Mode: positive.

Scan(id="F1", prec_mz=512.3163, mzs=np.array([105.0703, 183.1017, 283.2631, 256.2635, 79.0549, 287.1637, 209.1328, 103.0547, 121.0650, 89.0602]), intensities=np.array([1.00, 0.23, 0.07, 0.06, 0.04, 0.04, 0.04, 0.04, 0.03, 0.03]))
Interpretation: Ion formula probably C34H42NO3+. (p = 0.68). Collision energy 27.5.
Peak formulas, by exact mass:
  m/z 79.0549 C6H7+
  m/z 103.0547 C8H7+
  m/z 105.0703 C8H9+
  m/z 183.1017 C10H15O3+
  m/z 209.1328 C16H17+

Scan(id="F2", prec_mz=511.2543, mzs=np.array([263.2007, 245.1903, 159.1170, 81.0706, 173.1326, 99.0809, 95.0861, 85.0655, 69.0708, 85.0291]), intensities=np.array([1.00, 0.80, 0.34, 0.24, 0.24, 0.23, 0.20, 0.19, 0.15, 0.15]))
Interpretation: Ion formula probably C26H39O10+. (p = 0.76). Collision energy 27.5.
Peak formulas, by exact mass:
  m/z 69.0708 C5H9+
  m/z 81.0706 C6H9+
  m/z 85.0291 C4H5O2+
  m/z 85.0655 C5H9O+
  m/z 95.0861 C7H11+
  m/z 99.0809 C6H11O+
  m/z 159.1170 C12H15+
  m/z 173.1326 C13H17+
  m/z 245.1903 C17H25O+
  m/z 263.2007 C17H27O2+

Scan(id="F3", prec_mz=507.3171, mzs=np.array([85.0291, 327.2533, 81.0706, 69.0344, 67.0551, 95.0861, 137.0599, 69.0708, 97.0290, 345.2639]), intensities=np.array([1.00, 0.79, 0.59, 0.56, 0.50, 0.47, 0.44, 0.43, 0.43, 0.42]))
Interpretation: Ion formula probably C25H47O10+. (p = 0.77). Collision energy 27.5.
Peak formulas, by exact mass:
  m/z 67.0551 C5H7+
  m/z 69.0344 C4H5O+
  m/z 69.0708 C5H9+
  m/z 81.0706 C6H9+
  m/z 85.0291 C4H5O2+
  m/z 95.0861 C7H11+
  m/z 97.0290 C5H5O2+
  m/z 137.0599 C8H9O2+
  m/z 327.2533 C19H35O4+
  m/z 345.2639 C19H37O5+

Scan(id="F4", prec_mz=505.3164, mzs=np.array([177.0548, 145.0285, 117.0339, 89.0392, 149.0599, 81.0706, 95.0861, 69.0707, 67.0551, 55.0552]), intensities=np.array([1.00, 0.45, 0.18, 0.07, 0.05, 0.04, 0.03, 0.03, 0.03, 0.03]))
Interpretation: Ion formula probably C29H45O7+. (p = 0.54). Collision energy 27.5.
Peak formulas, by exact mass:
  m/z 81.0706 C6H9+
  m/z 89.0392 C7H5+
  m/z 117.0339 C8H5O+
  m/z 145.0285 C9H5O2+
  m/z 149.0599 C9H9O2+
  m/z 177.0548 C10H9O3+
Chance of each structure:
  COc1cc(C=CC(=O)OCCCCCCCCCCCCCCC2C(=O)OC(C)C2O)ccc1O as [M+H]+ (in silico) 6%
  COc1cc(C=CC(=O)OCCCCCCCCCCCCCCCC(=O)OC(CO)CO)ccc1O as [M+H-H2O]+ 6%
  something else 88%

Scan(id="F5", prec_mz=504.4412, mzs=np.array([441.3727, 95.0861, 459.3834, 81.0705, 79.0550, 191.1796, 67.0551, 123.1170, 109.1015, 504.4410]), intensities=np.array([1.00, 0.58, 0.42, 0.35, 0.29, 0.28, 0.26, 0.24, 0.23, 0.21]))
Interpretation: Mass differences fit C2H7N to 459.3834. Formula candidates: C32H58NO3+, score 0.85. Assuming C32H58NO3+: peaks explained: 459.3834 C30H51O3+, 441.3727 C30H49O2+, 191.1796 C14H23+, 123.1170 C9H15+, 109.1015 C8H13+, 95.0861 C7H11+, 81.0705 C6H9+, 79.0550 C6H7+, 67.0551 C5H7+. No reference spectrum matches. Collision energy 27.5.

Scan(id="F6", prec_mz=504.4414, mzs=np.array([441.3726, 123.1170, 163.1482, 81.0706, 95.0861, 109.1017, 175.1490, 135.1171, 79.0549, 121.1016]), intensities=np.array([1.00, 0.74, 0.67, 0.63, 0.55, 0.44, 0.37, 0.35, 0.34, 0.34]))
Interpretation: C32H58NO3+; most likely C32H54O3 as [M+NH4]+. No structure assigned. (p = 0.75). Collision energy 27.5.
Peak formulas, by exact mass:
  m/z 79.0549 C6H7+
  m/z 81.0706 C6H9+
  m/z 95.0861 C7H11+
  m/z 109.1017 C8H13+
  m/z 121.1016 C9H13+
  m/z 123.1170 C9H15+
  m/z 135.1171 C10H15+
  m/z 163.1482 C12H19+
  m/z 175.1490 C13H19+
  m/z 441.3726 C30H49O2+

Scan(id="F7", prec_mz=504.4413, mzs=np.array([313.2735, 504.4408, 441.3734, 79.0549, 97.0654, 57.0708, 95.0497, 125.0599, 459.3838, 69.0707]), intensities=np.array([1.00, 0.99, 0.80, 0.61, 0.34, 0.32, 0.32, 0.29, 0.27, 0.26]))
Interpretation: Ion formula probably C32H58NO3+. (p = 0.65). Collision energy 27.5.
Peak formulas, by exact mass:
  m/z 57.0708 C4H9+
  m/z 69.0707 C5H9+
  m/z 79.0549 C6H7+
  m/z 95.0497 C6H7O+
  m/z 97.0654 C6H9O+
  m/z 125.0599 C7H9O2+
  m/z 313.2735 C19H37O3+
  m/z 441.3734 C30H49O2+
  m/z 459.3838 C30H51O3+
  m/z 504.4408 precursor

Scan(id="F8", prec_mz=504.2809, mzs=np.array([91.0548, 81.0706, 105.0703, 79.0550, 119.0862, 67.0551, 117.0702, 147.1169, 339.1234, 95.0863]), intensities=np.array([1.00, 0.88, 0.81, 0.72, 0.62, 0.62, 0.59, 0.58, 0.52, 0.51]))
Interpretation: C24H42NO10+; most likely C24H38O10 as [M+NH4]+. No structure assigned. (p = 0.84). Collision energy 27.5.
Peak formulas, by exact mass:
  m/z 67.0551 C5H7+
  m/z 79.0550 C6H7+
  m/z 81.0706 C6H9+
  m/z 91.0548 C7H7+
  m/z 95.0863 C7H11+
  m/z 105.0703 C8H9+
  m/z 117.0702 C9H9+
  m/z 119.0862 C9H11+
  m/z 147.1169 C11H15+

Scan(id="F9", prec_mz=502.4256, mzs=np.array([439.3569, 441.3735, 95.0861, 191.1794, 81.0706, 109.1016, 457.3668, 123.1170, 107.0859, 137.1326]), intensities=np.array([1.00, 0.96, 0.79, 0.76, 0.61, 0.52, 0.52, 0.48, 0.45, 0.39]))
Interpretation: C32H56NO3+; most likely C32H52O3 as [M+NH4]+. No structure assigned. (p = 0.76). Collision energy 27.5.
Peak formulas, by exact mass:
  m/z 81.0706 C6H9+
  m/z 95.0861 C7H11+
  m/z 107.0859 C8H11+
  m/z 109.1016 C8H13+
  m/z 123.1170 C9H15+
  m/z 137.1326 C10H17+
  m/z 191.1794 C14H23+
  m/z 439.3569 C30H47O2+
  m/z 441.3735 C30H49O2+

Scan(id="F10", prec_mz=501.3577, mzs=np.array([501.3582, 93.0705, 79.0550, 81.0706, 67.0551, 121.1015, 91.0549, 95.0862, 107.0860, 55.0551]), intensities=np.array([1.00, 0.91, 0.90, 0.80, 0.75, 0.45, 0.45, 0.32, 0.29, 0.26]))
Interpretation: Ion formula probably C31H49O5+. Collision energy 27.5.
Peak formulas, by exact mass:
  m/z 55.0551 C4H7+
  m/z 67.0551 C5H7+
  m/z 79.0550 C6H7+
  m/z 81.0706 C6H9+
  m/z 91.0549 C7H7+
  m/z 93.0705 C7H9+
  m/z 95.0862 C7H11+
  m/z 107.0860 C8H11+
  m/z 121.1015 C9H13+
  m/z 501.3582 precursor

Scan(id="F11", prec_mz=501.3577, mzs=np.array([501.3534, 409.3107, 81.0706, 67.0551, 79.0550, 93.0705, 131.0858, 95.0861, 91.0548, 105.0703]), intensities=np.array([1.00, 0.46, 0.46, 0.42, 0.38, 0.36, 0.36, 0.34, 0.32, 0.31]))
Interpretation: By mass alone: 131.0858 C10H11+, 105.0703 C8H9+, 95.0861 C7H11+, 93.0705 C7H9+, 91.0548 C7H7+. Often a marker: 91.0548 (benzyl or tropylium); isomers are possible. Formula: undetermined. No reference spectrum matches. Collision energy 27.5.

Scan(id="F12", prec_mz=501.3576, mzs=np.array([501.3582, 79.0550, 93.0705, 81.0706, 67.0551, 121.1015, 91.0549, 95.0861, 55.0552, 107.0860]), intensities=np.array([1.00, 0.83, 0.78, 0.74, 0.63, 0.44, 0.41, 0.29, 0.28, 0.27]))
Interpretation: Ion formula probably C31H49O5+. Collision energy 27.5.
Peak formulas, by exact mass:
  m/z 55.0552 C4H7+
  m/z 67.0551 C5H7+
  m/z 79.0550 C6H7+
  m/z 81.0706 C6H9+
  m/z 91.0549 C7H7+
  m/z 93.0705 C7H9+
  m/z 95.0861 C7H11+
  m/z 107.0860 C8H11+
  m/z 121.1015 C9H13+
  m/z 501.3582 precursor

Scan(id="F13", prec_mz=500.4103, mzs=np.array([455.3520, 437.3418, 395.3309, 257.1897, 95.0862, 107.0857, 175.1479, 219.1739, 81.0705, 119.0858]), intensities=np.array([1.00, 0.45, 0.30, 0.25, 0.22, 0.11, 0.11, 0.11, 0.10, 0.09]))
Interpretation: Ion formula probably C32H54NO3+. (p = 0.83). Collision energy 27.5.
Peak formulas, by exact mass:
  m/z 81.0705 C6H9+
  m/z 95.0862 C7H11+
  m/z 107.0857 C8H11+
  m/z 119.0858 C9H11+
  m/z 175.1479 C13H19+
  m/z 219.1739 C15H23O+
  m/z 257.1897 C18H25O+
  m/z 395.3309 C28H43O+
  m/z 437.3418 C30H45O2+
  m/z 455.3520 C30H47O3+

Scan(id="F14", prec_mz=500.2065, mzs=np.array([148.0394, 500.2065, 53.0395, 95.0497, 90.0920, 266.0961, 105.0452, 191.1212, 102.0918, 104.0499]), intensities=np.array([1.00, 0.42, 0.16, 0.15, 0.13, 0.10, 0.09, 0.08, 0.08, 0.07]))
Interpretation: By mass alone: 148.0394 C8H6NO2+, 105.0452 C6H5N2+, 104.0499 C7H6N+, 102.0918 C5H12NO+, 95.0497 C6H7O+, 90.0920 C4H12NO+. Formula candidates: C22H34N3O8S+, score 0.30. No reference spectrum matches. Collision energy 27.5.

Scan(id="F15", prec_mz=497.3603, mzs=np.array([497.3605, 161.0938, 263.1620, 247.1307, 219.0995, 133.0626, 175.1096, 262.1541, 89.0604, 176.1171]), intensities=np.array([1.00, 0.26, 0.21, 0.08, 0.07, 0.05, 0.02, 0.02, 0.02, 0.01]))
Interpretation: Formula candidates: C30H50NaO4+, score 0.47. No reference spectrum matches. Collision energy 27.5.

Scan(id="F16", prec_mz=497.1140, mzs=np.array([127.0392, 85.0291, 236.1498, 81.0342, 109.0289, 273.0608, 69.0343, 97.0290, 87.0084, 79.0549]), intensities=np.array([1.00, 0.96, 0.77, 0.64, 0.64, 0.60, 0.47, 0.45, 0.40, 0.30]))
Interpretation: By mass alone: 127.0392 C6H7O3+, 109.0289 C6H5O2+, 97.0290 C5H5O2+, 87.0084 C3H3O3+, 85.0291 C4H5O2+, 81.0342 C5H5O+. Formula: undetermined. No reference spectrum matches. Collision energy 27.5.

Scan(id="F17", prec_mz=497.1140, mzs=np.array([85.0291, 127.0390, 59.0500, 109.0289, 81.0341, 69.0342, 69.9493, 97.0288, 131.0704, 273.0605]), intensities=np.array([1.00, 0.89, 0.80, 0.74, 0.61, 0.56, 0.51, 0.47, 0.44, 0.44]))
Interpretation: By mass alone: 131.0704 C6H11O3+, 127.0390 C6H7O3+, 109.0289 C6H5O2+, 97.0288 C5H5O2+, 85.0291 C4H5O2+, 81.0341 C5H5O+. Formula: undetermined. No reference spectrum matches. Collision energy 27.5.

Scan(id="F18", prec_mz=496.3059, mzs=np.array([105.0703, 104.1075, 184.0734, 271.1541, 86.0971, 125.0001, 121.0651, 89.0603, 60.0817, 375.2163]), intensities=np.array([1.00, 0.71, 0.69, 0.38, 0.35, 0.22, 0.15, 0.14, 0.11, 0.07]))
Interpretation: By mass alone: 121.0651 C8H9O+, 105.0703 C8H9+, 104.1075 C5H14NO+, 89.0603 C4H9O2+, 86.0971 C5H12N+. Often a marker: 104.1075 (choline); isomers are possible. Formula: undetermined. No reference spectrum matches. Collision energy 27.5.

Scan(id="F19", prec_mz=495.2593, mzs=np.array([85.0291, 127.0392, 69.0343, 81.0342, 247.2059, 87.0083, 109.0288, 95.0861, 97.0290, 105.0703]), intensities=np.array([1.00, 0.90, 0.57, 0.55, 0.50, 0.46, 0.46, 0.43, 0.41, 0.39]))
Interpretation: Ion formula probably C26H39O9+. (p = 0.77). Collision energy 27.5.
Peak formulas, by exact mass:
  m/z 69.0343 C4H5O+
  m/z 81.0342 C5H5O+
  m/z 85.0291 C4H5O2+
  m/z 87.0083 C3H3O3+
  m/z 95.0861 C7H11+
  m/z 97.0290 C5H5O2+
  m/z 105.0703 C8H9+
  m/z 109.0288 C6H5O2+
  m/z 127.0392 C6H7O3+
  m/z 247.2059 C17H27O+

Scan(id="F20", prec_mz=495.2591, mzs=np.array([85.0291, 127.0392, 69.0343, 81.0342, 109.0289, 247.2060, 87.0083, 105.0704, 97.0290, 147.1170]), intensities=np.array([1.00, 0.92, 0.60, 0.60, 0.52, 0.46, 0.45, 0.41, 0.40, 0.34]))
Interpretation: Ion formula probably C26H39O9+. (p = 0.77). Collision energy 27.5.
Peak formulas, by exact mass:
  m/z 69.0343 C4H5O+
  m/z 81.0342 C5H5O+
  m/z 85.0291 C4H5O2+
  m/z 87.0083 C3H3O3+
  m/z 97.0290 C5H5O2+
  m/z 105.0704 C8H9+
  m/z 109.0289 C6H5O2+
  m/z 127.0392 C6H7O3+
  m/z 147.1170 C11H15+
  m/z 247.2060 C17H27O+

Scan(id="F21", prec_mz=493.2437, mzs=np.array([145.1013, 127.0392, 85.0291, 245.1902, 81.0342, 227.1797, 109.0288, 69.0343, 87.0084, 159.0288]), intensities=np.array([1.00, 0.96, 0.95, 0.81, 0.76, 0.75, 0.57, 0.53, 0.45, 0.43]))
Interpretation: Ion formula probably C26H37O9+. (p = 0.78). Collision energy 27.5.
Peak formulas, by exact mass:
  m/z 69.0343 C4H5O+
  m/z 81.0342 C5H5O+
  m/z 85.0291 C4H5O2+
  m/z 87.0084 C3H3O3+
  m/z 109.0288 C6H5O2+
  m/z 127.0392 C6H7O3+
  m/z 145.1013 C11H13+
  m/z 159.0288 C6H7O5+
  m/z 227.1797 C17H23+
  m/z 245.1902 C17H25O+

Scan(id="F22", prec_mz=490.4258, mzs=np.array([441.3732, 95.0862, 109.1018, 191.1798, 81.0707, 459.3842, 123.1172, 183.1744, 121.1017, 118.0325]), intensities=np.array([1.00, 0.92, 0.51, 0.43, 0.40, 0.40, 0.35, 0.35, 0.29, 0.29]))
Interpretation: C31H56NO3+; most likely C31H52O3 as [M+NH4]+. No structure assigned. (p = 0.83). Collision energy 27.5.
Peak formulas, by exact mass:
  m/z 81.0707 C6H9+
  m/z 95.0862 C7H11+
  m/z 109.1018 C8H13+
  m/z 121.1017 C9H13+
  m/z 123.1172 C9H15+
  m/z 183.1744 C12H23O+
  m/z 191.1798 C14H23+
  m/z 441.3732 C30H49O2+
  m/z 459.3842 C30H51O3+

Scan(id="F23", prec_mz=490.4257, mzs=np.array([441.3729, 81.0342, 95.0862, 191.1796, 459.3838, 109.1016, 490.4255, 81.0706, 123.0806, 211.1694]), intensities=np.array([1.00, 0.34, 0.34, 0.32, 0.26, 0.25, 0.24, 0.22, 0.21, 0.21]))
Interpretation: C31H56NO3+; most likely C31H52O3 as [M+NH4]+. No structure assigned. (p = 0.85). Collision energy 27.5.
Peak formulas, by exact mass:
  m/z 81.0342 C5H5O+
  m/z 81.0706 C6H9+
  m/z 95.0862 C7H11+
  m/z 109.1016 C8H13+
  m/z 123.0806 C8H11O+
  m/z 191.1796 C14H23+
  m/z 211.1694 C13H23O2+
  m/z 441.3729 C30H49O2+
  m/z 459.3838 C30H51O3+
  m/z 490.4255 precursor

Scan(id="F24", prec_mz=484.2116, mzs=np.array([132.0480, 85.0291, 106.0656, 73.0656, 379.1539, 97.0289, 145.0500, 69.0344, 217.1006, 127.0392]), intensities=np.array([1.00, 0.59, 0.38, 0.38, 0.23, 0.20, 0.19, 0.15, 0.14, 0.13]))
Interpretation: By mass alone: 145.0500 C6H9O4+, 127.0392 C6H7O3+, 106.0656 C7H8N+, 97.0289 C5H5O2+, 85.0291 C4H5O2+. Formula candidates: C22H34N3O7S+, score 0.24. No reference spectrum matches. Collision energy 27.5.

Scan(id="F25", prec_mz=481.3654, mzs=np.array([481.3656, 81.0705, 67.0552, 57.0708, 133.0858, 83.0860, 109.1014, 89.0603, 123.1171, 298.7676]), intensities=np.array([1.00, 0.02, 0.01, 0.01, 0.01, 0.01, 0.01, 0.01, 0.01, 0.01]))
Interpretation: By mass alone: 133.0858 C6H13O3+, 123.1171 C9H15+, 109.1014 C8H13+, 89.0603 C4H9O2+, 83.0860 C6H11+, 81.0705 C6H9+. Often a marker: 133.0858 (polyethylene glycol unit), 89.0603 (polyethylene glycol unit); isomers are possible. Formula: undetermined. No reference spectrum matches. Collision energy 27.5.

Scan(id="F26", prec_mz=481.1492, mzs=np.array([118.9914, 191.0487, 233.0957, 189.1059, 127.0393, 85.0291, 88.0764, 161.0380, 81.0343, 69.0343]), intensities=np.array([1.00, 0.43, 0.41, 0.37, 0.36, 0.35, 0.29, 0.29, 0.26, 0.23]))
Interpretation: By mass alone: 127.0393 C6H7O3+. Formula: undetermined. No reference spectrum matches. Collision energy 27.5.

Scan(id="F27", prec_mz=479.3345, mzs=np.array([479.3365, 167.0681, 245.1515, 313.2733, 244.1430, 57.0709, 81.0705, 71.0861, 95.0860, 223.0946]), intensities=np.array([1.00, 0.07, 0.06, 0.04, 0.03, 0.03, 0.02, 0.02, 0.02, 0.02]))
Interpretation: Ion formula probably C26H48NaO6+. Collision energy 27.5.
Peak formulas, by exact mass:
  m/z 57.0709 C4H9+
  m/z 71.0861 C5H11+
  m/z 81.0705 C6H9+
  m/z 95.0860 C7H11+
  m/z 167.0681 C7H12NaO3+
  m/z 223.0946 C10H16NaO4+
  m/z 245.1515 C14H22NaO2+
  m/z 479.3365 precursor

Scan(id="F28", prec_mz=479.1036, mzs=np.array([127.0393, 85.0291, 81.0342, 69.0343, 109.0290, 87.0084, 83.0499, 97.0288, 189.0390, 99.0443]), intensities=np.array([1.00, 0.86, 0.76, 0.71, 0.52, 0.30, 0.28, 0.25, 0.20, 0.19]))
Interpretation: C18H23O15+; most likely C18H22O15 as [M+H]+. No structure assigned. (p = 0.74). Collision energy 27.5.
Peak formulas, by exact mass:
  m/z 69.0343 C4H5O+
  m/z 81.0342 C5H5O+
  m/z 83.0499 C5H7O+
  m/z 85.0291 C4H5O2+
  m/z 87.0084 C3H3O3+
  m/z 97.0288 C5H5O2+
  m/z 99.0443 C5H7O2+
  m/z 109.0290 C6H5O2+
  m/z 127.0393 C6H7O3+
  m/z 189.0390 C7H9O6+

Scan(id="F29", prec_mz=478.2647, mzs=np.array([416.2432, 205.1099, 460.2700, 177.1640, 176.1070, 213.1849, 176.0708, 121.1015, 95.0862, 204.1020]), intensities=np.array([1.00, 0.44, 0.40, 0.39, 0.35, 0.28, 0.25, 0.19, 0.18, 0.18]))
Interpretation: The ion is C22H40NO10+. (p = 0.99). Collision energy 27.5.
Peak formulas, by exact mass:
  m/z 95.0862 C7H11+
  m/z 121.1015 C9H13+
  m/z 176.0708 C10H10NO2+
  m/z 176.1070 C11H14NO+
  m/z 177.1640 C13H21+
  m/z 204.1020 C12H14NO2+
  m/z 205.1099 C12H15NO2+•
  m/z 213.1849 C13H25O2+

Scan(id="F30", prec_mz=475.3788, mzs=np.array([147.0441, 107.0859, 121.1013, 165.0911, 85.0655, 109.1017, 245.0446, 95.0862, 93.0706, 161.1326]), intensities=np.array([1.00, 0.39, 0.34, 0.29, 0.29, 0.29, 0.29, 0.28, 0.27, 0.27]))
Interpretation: C30H51O4+; most likely C30H50O4 as [M+H]+. No structure assigned. Likely class: Prenol lipids. (p = 0.81). Collision energy 27.5.
Peak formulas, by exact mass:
  m/z 85.0655 C5H9O+
  m/z 93.0706 C7H9+
  m/z 95.0862 C7H11+
  m/z 107.0859 C8H11+
  m/z 109.1017 C8H13+
  m/z 121.1013 C9H13+
  m/z 147.0441 C9H7O2+
  m/z 161.1326 C12H17+
  m/z 165.0911 C10H13O2+
Chance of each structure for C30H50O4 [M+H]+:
  eichlerianic acid, C=C(C)C1CCC2(C)C(CCC3C(C4(C)CCC(C(C)(C)O)O4)CCC32C)C1(C)CCC(=O)O 10%
  something else 90%

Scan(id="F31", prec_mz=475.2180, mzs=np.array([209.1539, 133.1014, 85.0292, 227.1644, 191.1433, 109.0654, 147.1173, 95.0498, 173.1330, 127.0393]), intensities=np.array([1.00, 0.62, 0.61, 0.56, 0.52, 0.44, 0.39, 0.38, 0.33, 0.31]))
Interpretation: C22H35O11+; most likely C22H34O11 as [M+H]+. No structure assigned. (p = 0.86). Collision energy 27.5.
Peak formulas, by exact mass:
  m/z 85.0292 C4H5O2+
  m/z 95.0498 C6H7O+
  m/z 109.0654 C7H9O+
  m/z 127.0393 C6H7O3+
  m/z 133.1014 C10H13+
  m/z 147.1173 C11H15+
  m/z 173.1330 C13H17+
  m/z 191.1433 C13H19O+
  m/z 209.1539 C13H21O2+
  m/z 227.1644 C13H23O3+

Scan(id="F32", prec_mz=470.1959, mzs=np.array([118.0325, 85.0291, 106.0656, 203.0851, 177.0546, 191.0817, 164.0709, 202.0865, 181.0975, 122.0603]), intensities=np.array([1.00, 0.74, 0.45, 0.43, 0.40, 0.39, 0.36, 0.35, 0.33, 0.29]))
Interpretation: By mass alone: 122.0603 C7H8NO+, 106.0656 C7H8N+, 85.0291 C4H5O2+. Formula candidates: C21H32N3O7S+, score 0.44. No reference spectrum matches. Collision energy 27.5.

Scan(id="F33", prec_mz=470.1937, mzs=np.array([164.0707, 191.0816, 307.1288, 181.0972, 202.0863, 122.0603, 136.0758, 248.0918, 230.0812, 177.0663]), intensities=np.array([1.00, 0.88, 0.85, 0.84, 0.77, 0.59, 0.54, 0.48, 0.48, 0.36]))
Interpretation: By mass alone: 136.0758 C8H10NO+, 122.0603 C7H8NO+. Often a marker: 136.0758 (tyrosine immonium); isomers are possible. Formula candidates: C24H28N3O7+, score 0.11. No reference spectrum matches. Collision energy 27.5.

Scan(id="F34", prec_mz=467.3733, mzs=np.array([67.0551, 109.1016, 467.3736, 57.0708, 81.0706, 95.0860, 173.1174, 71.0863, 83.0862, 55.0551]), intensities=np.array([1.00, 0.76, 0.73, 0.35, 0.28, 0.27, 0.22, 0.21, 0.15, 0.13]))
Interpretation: Ion formula probably C28H51O5+. (p = 0.81). Collision energy 27.5.
Peak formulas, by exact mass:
  m/z 55.0551 C4H7+
  m/z 57.0708 C4H9+
  m/z 67.0551 C5H7+
  m/z 71.0863 C5H11+
  m/z 81.0706 C6H9+
  m/z 83.0862 C6H11+
  m/z 95.0860 C7H11+
  m/z 109.1016 C8H13+
  m/z 173.1174 C9H17O3+
  m/z 467.3736 precursor

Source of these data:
Organism listed for the study: Adiantum capillus-veneris
Acquired on: Q Exactive
Project: Reference metabolome of Adiantum capillus-veneris, several tissues, redundant spectra removed
